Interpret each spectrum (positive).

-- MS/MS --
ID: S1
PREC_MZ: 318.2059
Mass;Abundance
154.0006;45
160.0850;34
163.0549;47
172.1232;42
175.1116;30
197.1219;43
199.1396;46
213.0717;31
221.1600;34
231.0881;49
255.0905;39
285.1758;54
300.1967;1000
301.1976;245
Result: Ion formula probably C19H28NO3+. A better scan would help confirm this. (p = 0.69). RT = 3.4 min.
Fragment ions: 163.0549 = C13H7+; 300.1967 = C19H26NO2+ (loss of H2O)

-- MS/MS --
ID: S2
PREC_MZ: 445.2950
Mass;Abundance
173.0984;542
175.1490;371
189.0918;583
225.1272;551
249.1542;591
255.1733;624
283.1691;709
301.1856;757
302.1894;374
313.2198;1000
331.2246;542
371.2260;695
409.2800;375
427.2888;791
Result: Composition C27H41O5+; not identified further. Much of the strong signal is not assigned to this ion. RT = 3.2 min

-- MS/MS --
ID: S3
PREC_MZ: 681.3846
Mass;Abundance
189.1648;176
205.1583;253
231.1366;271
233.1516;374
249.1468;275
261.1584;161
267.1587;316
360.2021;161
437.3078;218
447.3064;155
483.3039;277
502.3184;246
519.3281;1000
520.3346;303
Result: Ion C36H57O12+, likely [M+H]+ of C36H56O12; structure open. (p = 0.82). RT = 3.6 min.
Fragment ions: 189.1648 = C14H21+; 205.1583 = C14H21O+; 231.1366 = C15H19O2+; 249.1468 = C15H21O3+; 267.1587 = C15H23O4+; 519.3281 = C30H47O7+
Ranked candidates for C36H56O12 [M+H]+: 0.38 CC1(C)CCC2(C(=O)OC3OC(CO)C(O)C(O)C3O)CCC3(C)C(=CC(=O)C4C5(C)CC(O)C(O)C(C)(CO)C5CCC43C)C2C1O; 0.62 not listed

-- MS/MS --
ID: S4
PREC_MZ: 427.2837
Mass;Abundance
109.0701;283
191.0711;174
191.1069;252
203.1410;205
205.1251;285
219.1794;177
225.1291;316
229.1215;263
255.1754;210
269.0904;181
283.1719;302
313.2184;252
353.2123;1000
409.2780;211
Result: Ion formula probably C27H39O4+. RT = 3.9 min

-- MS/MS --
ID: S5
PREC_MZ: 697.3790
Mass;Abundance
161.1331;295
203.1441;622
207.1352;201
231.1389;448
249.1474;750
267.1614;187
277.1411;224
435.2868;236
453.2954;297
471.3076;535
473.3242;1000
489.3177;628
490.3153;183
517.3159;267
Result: Mass differences fit C6H12O6 to 517.3159. Small ions: 161.1331 C12H17+. No confident formula. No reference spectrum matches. RT = 3.3 min

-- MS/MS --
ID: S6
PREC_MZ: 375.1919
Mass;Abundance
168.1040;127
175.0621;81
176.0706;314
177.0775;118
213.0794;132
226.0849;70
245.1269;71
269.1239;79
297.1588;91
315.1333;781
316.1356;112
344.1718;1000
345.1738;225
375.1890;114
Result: [M+H]+ of C20H26N2O5; a weak lead is CCC1NC2CC3(C(=O)N(OC)c4cc(OC)ccc43)C3OCC2C1C3O or something close to it. Likely class: Gelsemium alkaloids. (p = 0.58). RT = 3.4 min.
Fragment ions: 176.0706 = C10H10NO2+; 177.0775 = C10H11NO2+•; 213.0794 = C13H11NO2+•; 226.0849 = C14H12NO2+; 245.1269 = C14H17N2O2+; 297.1588 = C18H21N2O2+ (loss of C2H6O3); 315.1333 = C17H19N2O4+ (loss of C3H8O); 344.1718 = C19H24N2O4+•; 375.1890 = precursor
Ranked candidates for C20H26N2O5 [M+H]+: 0.46 CCC1NC2CC3(C(=O)N(OC)c4cc(OC)ccc43)C3OCC2C1C3O; 0.54 not listed

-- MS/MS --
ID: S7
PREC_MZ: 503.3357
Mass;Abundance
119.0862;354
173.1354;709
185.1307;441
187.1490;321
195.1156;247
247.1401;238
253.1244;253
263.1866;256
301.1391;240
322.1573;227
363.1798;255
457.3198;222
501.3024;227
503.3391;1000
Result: Composition C30H47O6+; not identified further. A better scan would help confirm this. Much of the strong signal is not assigned to this ion. RT = 3.8 min

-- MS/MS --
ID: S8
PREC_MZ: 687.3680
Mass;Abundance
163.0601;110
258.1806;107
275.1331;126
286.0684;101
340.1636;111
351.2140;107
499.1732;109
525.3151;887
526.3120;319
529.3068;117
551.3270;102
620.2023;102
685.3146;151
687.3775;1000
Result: Mass differences fit C6H10O5 to 525.3151. No confident formula. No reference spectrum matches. RT = 3.8 min

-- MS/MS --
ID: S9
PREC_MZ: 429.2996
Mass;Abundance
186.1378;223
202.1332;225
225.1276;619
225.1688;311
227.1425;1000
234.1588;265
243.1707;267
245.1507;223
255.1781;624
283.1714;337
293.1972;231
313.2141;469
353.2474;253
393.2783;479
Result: Ion formula probably C27H41O4+. Much of the strong signal is not assigned to this ion. RT = 4.2 min

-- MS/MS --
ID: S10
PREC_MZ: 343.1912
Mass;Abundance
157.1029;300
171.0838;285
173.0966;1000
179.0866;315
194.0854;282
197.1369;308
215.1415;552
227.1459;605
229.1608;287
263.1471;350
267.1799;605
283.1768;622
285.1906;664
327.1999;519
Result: No confident formula. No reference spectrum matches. RT = 3.4 min

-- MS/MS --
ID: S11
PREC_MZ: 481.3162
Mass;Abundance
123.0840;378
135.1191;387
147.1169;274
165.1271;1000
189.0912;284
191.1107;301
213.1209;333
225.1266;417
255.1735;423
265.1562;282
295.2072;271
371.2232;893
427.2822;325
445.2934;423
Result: Mass differences fit 2 H2O to 445.2934. Small ions: 147.1169 C11H15+. No confident formula. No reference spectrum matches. RT = 3.2 min

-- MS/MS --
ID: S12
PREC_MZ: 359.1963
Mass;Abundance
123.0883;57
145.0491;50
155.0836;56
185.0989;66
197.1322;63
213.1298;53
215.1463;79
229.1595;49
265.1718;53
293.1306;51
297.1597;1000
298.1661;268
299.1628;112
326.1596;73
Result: Ion C20H27N2O4+, likely [M+H]+ of C20H26N2O4; structure open. (p = 0.83). RT = 3.4 min.
Fragment ions: 145.0491 = C6H9O4+; 197.1322 = C15H17+; 229.1595 = C16H21O+; 265.1718 = C18H21N2+ (loss of C2H6O4); 293.1306 = C18H17N2O2+ (loss of C2H10O2); 297.1597 = C18H21N2O2+ (loss of C2H6O2); 298.1661 = C18H22N2O2+•
Ranked candidates for C20H26N2O4 [M+H]+: 0.14 CCC1(CO)NC2CC3(C(=O)N(OC)c4ccccc43)C3CC1C2CO3; 0.86 not listed

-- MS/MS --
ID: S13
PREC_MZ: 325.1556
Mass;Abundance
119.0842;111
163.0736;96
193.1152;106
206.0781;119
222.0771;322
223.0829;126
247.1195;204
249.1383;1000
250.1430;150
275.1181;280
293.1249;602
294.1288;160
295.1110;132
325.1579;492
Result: Mass differences fit C5H8O4 to 193.1152. No confident formula. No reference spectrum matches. RT = 3.6 min

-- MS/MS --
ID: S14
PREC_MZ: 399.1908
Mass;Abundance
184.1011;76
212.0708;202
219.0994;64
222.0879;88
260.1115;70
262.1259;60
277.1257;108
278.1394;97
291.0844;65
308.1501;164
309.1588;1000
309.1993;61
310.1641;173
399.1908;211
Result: Ion formula probably C22H27N2O5+. (p = 0.67). RT = 3.2 min.
Fragment ions: 212.0708 = C13H10NO2+; 219.0994 = C8H15N2O5+; 278.1394 = C15H20NO4+; 308.1501 = C16H22NO5+ (loss of C6H5N); 309.1588 = C19H21N2O2+ (loss of C3H6O3)

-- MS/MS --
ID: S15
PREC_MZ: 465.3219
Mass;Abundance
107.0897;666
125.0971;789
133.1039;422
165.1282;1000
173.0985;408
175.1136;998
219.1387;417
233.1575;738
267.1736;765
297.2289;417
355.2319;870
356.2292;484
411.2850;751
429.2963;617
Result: Small ions: 165.1282 C11H17O+, 125.0971 C8H13O+. No confident formula. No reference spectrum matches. RT = 3.6 min

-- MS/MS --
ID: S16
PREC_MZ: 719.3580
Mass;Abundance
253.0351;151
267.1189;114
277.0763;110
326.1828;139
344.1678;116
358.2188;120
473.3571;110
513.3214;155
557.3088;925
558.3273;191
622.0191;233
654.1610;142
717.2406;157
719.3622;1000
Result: Ion formula probably C36H56NaO13+. (p = 0.58). RT = 3.3 min.
Fragment ions: 253.0351 = C11H9O7+; 277.0763 = C7H17O11+; 473.3571 = C28H50NaO4+; 557.3088 = C30H46NaO8+; 719.3622 = precursor

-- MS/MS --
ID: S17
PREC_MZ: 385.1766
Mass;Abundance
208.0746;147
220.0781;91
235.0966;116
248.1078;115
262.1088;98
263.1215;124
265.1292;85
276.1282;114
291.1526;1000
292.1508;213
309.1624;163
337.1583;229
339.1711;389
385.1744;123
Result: Ion formula probably C21H25N2O5+. Much of the strong signal is not assigned to this ion. RT = 3.0 min

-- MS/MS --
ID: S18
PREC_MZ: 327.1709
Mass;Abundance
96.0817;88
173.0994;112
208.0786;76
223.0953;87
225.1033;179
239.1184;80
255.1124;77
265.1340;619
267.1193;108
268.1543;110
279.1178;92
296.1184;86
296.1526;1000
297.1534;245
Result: Likely Gelsenicine, CCC1=NC2CC3(C(=O)N(OC)c4ccccc43)C3CC1C2CO3 (C19H22N2O3, [M+H]+). Likely class: Indoles and derivatives. (p = 0.83). RT = 3.1 min.
Fragment ions: 96.0817 = C6H10N+; 225.1033 = C14H13N2O+; 239.1184 = C15H15N2O+ (loss of C4H8O2); 255.1124 = C15H15N2O2+ (loss of C4H8O); 265.1340 = C17H17N2O+ (loss of C2H6O2); 296.1526 = C18H20N2O2+•
Ranked candidates for C19H22N2O3 [M+H]+: 0.83 Gelsenicine, CCC1=NC2CC3(C(=O)N(OC)c4ccccc43)C3CC1C2CO3; 0.17 not listed

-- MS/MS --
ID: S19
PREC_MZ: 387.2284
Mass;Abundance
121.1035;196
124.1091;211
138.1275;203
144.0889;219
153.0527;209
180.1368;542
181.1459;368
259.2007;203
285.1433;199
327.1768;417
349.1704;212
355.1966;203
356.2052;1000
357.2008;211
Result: Small ions: 138.1275 C9H16N+. No confident formula. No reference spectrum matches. RT = 3.9 min

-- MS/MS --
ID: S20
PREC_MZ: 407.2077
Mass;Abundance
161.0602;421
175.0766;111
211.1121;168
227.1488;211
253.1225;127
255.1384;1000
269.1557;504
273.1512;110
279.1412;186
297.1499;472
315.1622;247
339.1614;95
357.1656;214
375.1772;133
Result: Ion formula probably C22H31O7+. (p = 0.58). RT = 3.9 min.
Fragment ions: 161.0602 = C10H9O2+; 175.0766 = C11H11O2+; 211.1121 = C15H15O+; 255.1384 = C17H19O2+; 269.1557 = C18H21O2+; 297.1499 = C19H21O3+; 339.1614 = C21H23O4+ (loss of CH8O3)

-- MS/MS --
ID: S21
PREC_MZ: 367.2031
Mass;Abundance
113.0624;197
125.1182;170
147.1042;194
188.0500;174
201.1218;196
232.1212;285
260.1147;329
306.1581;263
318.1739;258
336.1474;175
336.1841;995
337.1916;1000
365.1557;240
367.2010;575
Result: Mass differences fit CH2O to 337.1916. No confident formula. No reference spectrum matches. RT = 3.0 min

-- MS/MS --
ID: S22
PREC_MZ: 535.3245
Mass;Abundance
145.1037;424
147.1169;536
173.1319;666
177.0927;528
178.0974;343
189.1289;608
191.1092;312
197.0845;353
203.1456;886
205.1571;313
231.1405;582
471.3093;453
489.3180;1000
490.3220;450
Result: Ion formula probably C30H47O8+. RT = 3.3 min

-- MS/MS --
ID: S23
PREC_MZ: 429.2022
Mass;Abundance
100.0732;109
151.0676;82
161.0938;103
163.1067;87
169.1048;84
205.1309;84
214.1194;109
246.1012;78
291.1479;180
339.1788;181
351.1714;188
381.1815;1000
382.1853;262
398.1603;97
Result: Ion formula probably C23H29N2O6+. (p = 0.60). RT = 3.5 min.
Fragment ions: 163.1067 = C6H15N2O3+; 291.1479 = C19H19N2O+; 351.1714 = C21H23N2O3+ (loss of C2H6O3); 381.1815 = C22H25N2O4+ (loss of CH4O2); 398.1603 = C22H24NO6+ (loss of CH5N)

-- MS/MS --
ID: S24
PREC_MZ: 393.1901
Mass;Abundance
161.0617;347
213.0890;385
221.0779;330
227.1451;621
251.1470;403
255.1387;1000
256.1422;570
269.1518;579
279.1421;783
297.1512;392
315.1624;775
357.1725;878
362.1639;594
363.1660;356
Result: Ion C21H29O7+, likely [M+H]+ of C21H28O7; structure open. RT = 3.4 min

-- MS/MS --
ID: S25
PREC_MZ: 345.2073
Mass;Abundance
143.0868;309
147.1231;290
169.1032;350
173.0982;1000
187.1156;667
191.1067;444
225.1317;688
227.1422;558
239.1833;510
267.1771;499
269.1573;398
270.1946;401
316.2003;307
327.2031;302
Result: Ion formula probably C21H29O4+. Much of the strong signal is not assigned to this ion. RT = 3.5 min

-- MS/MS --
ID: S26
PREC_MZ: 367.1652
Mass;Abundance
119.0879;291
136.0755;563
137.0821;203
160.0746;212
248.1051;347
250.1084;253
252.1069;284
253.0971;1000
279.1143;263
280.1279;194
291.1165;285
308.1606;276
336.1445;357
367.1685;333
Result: Ion formula probably C21H23N2O4+. (p = 0.70). RT = 3.9 min.
Fragment ions: 136.0755 = C8H10NO+; 137.0821 = C5H13O4+; 160.0746 = C10H10NO+; 248.1051 = C14H16O4+•; 250.1084 = C13H16NO4+; 253.0971 = C15H13N2O2+; 279.1143 = C17H15N2O2+ (loss of C4H8O2); 336.1445 = C20H20N2O3+•; 367.1685 = precursor

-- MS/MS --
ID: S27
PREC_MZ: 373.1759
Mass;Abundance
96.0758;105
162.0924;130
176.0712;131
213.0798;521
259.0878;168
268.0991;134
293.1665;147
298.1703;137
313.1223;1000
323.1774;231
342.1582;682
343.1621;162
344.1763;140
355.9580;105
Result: Ion C20H25N2O5+, likely [M+H]+ of C20H24N2O5; structure open. A better scan would help confirm this. (p = 0.90). RT = 3.4 min.
Fragment ions: 162.0924 = C10H12NO+; 176.0712 = C10H10NO2+; 213.0798 = C13H11NO2+•; 259.0878 = C17H11N2O+; 293.1665 = C19H21N2O+ (loss of CH4O4); 342.1582 = C19H22N2O4+•

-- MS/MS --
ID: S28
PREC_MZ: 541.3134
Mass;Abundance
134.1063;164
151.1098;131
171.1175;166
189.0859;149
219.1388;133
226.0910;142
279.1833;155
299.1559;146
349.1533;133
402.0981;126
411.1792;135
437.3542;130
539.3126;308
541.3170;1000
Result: Ion formula probably C30H46NaO7+. This ion alone may not settle the call. RT = 4.1 min

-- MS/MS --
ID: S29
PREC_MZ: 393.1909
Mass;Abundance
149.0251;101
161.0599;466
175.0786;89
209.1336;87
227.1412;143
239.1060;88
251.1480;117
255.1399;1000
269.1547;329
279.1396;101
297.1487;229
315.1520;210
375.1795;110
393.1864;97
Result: Ion formula probably C21H29O7+. (p = 0.63). RT = 3.8 min.
Fragment ions: 161.0599 = C10H9O2+; 209.1336 = C16H17+; 251.1480 = C11H23O6+; 255.1399 = C17H19O2+; 269.1547 = C18H21O2+; 279.1396 = C19H19O2+; 297.1487 = C19H21O3+ (loss of C2H8O4); 375.1795 = C21H27O6+ (loss of H2O)

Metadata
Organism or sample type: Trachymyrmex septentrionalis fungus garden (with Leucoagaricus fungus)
Instrument: maXis
Study design: Fungus gardens of the ant Trachymyrmex septentrionalis were collected from colonies at several sites and extracted with dichloromethane-methanol. The study is a survey of fungus garden chemistry by LC-MS/MS, with solvent blanks and standard mixes as controls.
Health: healthy
Latitude and longitude as deposited: 34.68 N, 78.60 W
Material: fungus garden
Method: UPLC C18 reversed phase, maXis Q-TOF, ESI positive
Setting: North Carolina (colony collection site)
Extract: dichloromethane-methanol 2:1
Title: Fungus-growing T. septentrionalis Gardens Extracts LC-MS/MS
Keywords: Trachymyrmex septentrionalis
